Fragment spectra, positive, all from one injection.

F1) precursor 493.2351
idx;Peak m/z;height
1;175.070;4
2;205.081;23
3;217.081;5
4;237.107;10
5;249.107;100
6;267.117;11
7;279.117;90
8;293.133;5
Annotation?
Formula candidates: C25H37N2O6S+ 0.09. Observed at 3.3 min.

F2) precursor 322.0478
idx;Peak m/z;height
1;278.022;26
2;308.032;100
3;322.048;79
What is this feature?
No confident match or formula. Observed at 3.4 min.

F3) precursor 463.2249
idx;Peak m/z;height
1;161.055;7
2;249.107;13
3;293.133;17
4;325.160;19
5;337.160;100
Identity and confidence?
Formula candidates: C20H35N2O10+ 0.09. Observed at 3.5 min.

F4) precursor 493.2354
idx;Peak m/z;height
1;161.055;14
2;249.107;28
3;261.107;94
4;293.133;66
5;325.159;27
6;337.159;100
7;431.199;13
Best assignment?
Formula candidates: C25H37N2O6S+ 0.10. Observed at 3.5 min.

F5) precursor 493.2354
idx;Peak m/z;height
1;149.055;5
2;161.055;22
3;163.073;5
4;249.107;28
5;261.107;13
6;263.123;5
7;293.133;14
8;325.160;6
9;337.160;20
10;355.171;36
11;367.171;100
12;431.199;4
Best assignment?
Formula candidates: C25H37N2O6S+ 0.11. Observed at 3.7 min.

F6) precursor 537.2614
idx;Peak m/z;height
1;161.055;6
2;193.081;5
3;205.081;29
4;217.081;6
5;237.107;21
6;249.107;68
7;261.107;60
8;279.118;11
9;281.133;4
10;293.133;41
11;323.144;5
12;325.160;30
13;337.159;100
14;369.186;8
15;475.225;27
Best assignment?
Formula candidates: C27H41N2O7S+ 0.10. Observed at 4.0 min.

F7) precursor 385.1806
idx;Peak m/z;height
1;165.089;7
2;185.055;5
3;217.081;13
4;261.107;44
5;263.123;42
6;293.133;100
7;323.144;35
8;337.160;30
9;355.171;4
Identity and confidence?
Tentatively COCN(CO)c1nc(N(CO)COC)nc(N(COC)COC)n1 (C13H26N6O6, [M+Na]+). Observed at 4.1 min.
Annotated peaks: m/z 217.081 C8H13N2O5+ loss of C5H13N4NaO; m/z 293.133 C10H18N6NaO3+ loss of C3H8O3; m/z 337.160 C12H22N6NaO4+ loss of CH4O2; m/z 355.171 C12H24N6NaO5+ loss of CH2O
Candidates for C13H26N6O6 [M+Na]+, with the chance of each: 0.53 COCN(CO)c1nc(N(CO)COC)nc(N(COC)COC)n1; 0.10 COCN(COC)c1nc(N(CO)CO)nc(N(COC)COC)n1; 0.37 none of these

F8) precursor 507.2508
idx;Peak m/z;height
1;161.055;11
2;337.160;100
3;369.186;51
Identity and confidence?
Formula candidates: C26H39N2O6S+ 0.09. Observed at 4.1 min.

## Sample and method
Organism or sample type: Methanobacterium
Mass spectrometer: Q-Exactive
Sample metadata: treatment: 15N labelling; method: Q-Exactive, MS2 high resolution; genotype: wild type
Dataset: Methanobacter - Natural Product screen
MassIVE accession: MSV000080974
